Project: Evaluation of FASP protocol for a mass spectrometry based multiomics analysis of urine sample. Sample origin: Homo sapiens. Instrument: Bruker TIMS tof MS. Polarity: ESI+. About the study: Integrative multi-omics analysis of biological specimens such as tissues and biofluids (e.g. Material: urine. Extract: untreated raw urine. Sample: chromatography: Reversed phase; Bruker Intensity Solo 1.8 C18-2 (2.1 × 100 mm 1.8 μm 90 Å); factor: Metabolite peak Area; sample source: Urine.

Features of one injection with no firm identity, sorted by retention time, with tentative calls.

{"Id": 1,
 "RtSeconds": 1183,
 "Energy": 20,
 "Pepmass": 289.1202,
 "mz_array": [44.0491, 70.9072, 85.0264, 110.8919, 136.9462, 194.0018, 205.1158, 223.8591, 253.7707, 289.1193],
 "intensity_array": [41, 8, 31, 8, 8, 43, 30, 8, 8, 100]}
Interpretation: Fragments with one fitting formula: 44.0491 C2H6N+. Ranked ion formulas (unconfirmed): C12H21N2O4S+ (score 0.09, explains 45%).

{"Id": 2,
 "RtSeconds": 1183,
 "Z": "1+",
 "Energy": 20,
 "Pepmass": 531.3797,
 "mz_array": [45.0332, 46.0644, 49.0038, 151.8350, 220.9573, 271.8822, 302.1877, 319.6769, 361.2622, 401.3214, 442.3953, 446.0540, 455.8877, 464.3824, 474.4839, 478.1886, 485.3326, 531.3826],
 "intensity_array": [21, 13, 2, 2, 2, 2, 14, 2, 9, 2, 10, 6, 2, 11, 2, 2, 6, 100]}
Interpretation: Fragments with one fitting formula: 46.0644 C2H8N+, 45.0332 C2H5O+.

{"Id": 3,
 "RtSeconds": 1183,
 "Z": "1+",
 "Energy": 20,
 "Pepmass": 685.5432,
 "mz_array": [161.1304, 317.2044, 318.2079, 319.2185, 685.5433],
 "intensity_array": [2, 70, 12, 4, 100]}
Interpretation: Ion C45H74NaO3+, likely [M+Na]+ of C45H74O3; structure open. Class: Steroids and steroid derivatives.

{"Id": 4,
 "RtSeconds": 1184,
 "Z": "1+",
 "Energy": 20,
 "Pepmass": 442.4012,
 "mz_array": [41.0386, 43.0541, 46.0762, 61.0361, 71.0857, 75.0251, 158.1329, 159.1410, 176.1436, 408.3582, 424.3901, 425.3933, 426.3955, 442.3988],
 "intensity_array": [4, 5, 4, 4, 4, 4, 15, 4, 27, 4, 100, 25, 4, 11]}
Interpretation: Losses from the precursor: H2O to 424.3901. Ranked ion formulas (unconfirmed): C30H52NO+ (score 0.91, explains 46%). Top candidate: [M+H]+ of C30H51NO. If C30H52NO+: fragment formulas: 424.3901 C30H50N+, 176.1436 C12H18N+, 43.0541 C3H7+.

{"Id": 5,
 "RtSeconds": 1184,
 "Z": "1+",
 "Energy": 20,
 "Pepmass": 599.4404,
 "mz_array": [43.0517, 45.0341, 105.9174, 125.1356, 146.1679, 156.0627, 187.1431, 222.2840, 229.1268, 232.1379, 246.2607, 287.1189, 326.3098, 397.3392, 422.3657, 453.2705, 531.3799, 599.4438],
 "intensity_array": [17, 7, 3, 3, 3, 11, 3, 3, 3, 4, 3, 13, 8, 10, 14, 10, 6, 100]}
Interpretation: Losses from the precursor: C5H8 to 531.3799. Fragments with one fitting formula: 45.0341 C2H5O+.

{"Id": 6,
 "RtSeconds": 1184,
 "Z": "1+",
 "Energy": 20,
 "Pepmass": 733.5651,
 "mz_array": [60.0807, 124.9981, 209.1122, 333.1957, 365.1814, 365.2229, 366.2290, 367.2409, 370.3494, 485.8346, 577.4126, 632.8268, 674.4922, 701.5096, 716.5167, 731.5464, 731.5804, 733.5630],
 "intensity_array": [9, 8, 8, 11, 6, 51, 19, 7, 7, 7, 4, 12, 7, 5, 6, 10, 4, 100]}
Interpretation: Losses from the precursor: C3H9N to 674.4922. Fragments with one fitting formula: 60.0807 C3H10N+.

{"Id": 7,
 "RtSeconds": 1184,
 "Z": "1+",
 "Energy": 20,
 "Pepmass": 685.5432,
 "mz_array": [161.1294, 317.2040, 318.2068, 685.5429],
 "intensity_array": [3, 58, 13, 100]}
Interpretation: Ion C45H74NaO3+, likely [M+Na]+ of C45H74O3; structure open. Class: Steroids and steroid derivatives.

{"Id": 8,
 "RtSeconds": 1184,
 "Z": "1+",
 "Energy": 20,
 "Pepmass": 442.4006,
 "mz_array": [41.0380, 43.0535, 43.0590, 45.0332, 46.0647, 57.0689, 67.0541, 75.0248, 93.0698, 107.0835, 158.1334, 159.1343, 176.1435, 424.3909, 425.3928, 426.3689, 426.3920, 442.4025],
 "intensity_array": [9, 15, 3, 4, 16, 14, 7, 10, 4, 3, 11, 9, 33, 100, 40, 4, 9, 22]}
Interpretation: Losses from the precursor: H2O to 424.3909. Fragments with one fitting formula: 57.0689 C4H9+, 46.0647 C2H8N+, 43.0535 C3H7+, 41.0380 C3H5+.

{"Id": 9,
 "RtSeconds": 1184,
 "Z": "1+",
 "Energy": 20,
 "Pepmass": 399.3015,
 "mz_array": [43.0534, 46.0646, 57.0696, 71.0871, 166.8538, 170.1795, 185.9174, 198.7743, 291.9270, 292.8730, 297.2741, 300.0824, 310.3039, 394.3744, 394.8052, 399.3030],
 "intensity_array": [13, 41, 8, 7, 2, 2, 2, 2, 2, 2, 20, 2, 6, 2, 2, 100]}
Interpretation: Fragments with one fitting formula: 71.0871 C5H11+, 57.0696 C4H9+, 46.0646 C2H8N+, 43.0534 C3H7+. Ranked ion formulas (unconfirmed): C22H43N2O2S+ (score 0.12, explains 59%).

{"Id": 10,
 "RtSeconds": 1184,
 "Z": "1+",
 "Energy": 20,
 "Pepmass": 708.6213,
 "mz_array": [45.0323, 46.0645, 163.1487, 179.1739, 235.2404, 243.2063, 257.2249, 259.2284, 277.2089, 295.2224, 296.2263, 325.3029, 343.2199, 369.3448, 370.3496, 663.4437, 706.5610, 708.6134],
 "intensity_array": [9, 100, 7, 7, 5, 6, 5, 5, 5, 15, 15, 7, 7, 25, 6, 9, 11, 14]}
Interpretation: Fragments with one fitting formula: 163.1487 C12H19+, 46.0645 C2H8N+, 45.0323 C2H5O+.

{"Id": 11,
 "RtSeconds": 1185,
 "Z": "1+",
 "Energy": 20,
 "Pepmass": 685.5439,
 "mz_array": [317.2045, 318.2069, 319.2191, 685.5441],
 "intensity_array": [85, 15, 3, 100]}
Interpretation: Ion C45H74NaO3+, likely [M+Na]+ of C45H74O3; structure open. Class: Steroids and steroid derivatives.

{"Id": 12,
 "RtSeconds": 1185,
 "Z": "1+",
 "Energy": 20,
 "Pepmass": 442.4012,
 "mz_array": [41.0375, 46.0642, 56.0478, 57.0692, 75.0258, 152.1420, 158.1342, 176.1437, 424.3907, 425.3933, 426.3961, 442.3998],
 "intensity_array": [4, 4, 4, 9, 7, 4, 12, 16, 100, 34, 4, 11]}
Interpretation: Losses from the precursor: H2O to 424.3907. Fragments with one fitting formula: 57.0692 C4H9+.

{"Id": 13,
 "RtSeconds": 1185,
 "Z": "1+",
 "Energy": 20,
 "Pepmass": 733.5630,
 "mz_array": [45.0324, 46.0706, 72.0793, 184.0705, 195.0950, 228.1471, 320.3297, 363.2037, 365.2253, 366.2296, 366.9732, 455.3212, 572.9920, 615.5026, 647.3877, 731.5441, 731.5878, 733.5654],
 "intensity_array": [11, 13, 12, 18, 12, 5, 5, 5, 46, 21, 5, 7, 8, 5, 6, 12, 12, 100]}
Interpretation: Fragments with one fitting formula: 72.0793 C4H10N+, 45.0324 C2H5O+.

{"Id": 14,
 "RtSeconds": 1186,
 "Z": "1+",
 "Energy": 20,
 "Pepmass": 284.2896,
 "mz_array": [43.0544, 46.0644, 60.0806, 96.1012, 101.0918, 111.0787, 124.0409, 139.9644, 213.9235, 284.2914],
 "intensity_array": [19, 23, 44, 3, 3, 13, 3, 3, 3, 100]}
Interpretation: Ion formula C18H38NO+; adduct and structure open. A better scan would help confirm this.

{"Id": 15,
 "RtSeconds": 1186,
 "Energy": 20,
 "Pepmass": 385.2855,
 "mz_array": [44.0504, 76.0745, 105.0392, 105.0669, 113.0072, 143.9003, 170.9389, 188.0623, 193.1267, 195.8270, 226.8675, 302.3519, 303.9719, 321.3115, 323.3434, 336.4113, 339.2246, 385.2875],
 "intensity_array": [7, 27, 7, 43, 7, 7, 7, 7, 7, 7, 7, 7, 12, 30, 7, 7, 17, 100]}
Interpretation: Fragments with one fitting formula: 76.0745 C3H10NO+, 44.0504 C2H6N+.

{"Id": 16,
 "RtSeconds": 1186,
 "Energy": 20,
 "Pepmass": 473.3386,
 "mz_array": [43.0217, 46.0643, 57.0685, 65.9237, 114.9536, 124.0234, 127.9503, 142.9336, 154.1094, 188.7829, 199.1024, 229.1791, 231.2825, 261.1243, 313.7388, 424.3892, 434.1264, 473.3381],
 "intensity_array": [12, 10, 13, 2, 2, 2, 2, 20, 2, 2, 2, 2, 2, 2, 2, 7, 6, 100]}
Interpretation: Fragments with one fitting formula: 57.0685 C4H9+, 46.0643 C2H8N+.

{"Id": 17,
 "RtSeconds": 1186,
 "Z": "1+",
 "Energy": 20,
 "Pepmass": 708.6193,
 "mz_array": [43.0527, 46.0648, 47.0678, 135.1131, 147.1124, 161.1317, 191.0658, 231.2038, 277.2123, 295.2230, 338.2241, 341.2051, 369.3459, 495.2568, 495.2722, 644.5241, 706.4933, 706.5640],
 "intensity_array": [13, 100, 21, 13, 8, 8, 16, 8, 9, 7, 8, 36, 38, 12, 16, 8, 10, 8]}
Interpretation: Fragments with one fitting formula: 46.0648 C2H8N+, 43.0527 C3H7+.

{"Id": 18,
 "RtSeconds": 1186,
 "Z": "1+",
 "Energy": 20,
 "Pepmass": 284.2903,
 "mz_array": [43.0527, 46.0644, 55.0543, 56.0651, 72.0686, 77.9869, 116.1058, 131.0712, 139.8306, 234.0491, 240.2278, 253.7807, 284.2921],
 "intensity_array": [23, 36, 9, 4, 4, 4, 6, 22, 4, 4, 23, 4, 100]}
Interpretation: Ion formula C18H38NO+; adduct and structure open. A better scan would help confirm this.

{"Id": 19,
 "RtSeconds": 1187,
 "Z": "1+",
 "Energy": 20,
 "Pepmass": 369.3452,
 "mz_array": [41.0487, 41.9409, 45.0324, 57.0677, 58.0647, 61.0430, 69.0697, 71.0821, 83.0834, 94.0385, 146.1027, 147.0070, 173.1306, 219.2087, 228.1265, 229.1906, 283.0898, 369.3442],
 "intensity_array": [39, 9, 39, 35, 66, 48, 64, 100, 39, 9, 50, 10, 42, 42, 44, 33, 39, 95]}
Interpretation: Fragments with one fitting formula: 83.0834 C6H11+, 69.0697 C5H9+, 58.0647 C3H8N+, 57.0677 C4H9+, 45.0324 C2H5O+.

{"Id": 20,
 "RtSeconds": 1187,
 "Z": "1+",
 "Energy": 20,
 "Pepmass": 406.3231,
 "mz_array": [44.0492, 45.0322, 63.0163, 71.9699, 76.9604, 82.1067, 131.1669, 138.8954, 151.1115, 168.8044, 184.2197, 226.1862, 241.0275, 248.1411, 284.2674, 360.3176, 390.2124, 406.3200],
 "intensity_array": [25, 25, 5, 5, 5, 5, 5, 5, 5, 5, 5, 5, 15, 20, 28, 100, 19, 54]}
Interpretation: Losses from the precursor: CH2O2 to 360.3176. Fragments with one fitting formula: 45.0322 C2H5O+, 44.0492 C2H6N+. Ranked ion formulas (unconfirmed): C20H44N3O5+ (score 0.18, explains 41%).

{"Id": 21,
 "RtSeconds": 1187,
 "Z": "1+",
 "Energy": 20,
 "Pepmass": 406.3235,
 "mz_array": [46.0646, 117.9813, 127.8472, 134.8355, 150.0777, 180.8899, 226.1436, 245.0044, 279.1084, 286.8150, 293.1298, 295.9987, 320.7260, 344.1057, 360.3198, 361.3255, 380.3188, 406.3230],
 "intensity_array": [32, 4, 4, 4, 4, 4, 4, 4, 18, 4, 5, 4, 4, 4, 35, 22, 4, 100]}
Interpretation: Losses from the precursor: CH2O2 to 360.3198. Fragments with one fitting formula: 46.0646 C2H8N+. Ranked ion formulas (unconfirmed): C20H44N3O5+ (score 0.11, explains 38%).

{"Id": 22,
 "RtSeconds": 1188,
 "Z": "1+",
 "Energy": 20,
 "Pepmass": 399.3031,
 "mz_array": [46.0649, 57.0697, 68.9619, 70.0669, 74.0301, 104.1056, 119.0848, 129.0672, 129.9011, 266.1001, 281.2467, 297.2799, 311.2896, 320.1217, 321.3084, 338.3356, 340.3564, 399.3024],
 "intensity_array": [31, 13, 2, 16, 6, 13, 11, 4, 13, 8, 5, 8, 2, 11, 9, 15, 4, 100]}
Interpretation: Fragments with one fitting formula: 104.1056 C5H14NO+, 57.0697 C4H9+, 46.0649 C2H8N+.

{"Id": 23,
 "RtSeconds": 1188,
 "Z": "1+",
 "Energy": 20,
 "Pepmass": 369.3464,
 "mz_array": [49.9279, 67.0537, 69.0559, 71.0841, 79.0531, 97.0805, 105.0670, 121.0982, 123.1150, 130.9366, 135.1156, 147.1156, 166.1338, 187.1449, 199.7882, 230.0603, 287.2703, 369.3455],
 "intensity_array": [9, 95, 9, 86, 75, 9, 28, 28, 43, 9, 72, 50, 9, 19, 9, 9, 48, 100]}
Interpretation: Fragments with one fitting formula: 71.0841 C5H11+. Ranked ion formulas (unconfirmed): C22H45N2O2+ (score 0.48, explains 76%); C27H45+ (score 0.28, explains 56%).

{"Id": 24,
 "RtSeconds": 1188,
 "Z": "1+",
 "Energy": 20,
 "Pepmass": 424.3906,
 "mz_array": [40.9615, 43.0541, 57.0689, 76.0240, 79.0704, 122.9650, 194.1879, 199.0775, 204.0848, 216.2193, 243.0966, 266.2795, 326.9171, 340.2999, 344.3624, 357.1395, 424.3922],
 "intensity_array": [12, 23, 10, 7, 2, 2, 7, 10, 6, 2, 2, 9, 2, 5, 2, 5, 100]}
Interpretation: Fragments with one fitting formula: 57.0689 C4H9+, 43.0541 C3H7+.

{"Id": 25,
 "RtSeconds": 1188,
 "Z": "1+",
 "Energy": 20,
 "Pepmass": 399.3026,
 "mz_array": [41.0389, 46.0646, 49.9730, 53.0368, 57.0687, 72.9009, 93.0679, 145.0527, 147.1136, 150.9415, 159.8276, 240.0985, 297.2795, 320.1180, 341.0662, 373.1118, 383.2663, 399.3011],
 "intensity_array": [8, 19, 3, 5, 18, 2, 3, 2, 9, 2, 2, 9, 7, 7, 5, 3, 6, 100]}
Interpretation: Fragments with one fitting formula: 57.0687 C4H9+, 46.0646 C2H8N+, 41.0389 C3H5+.
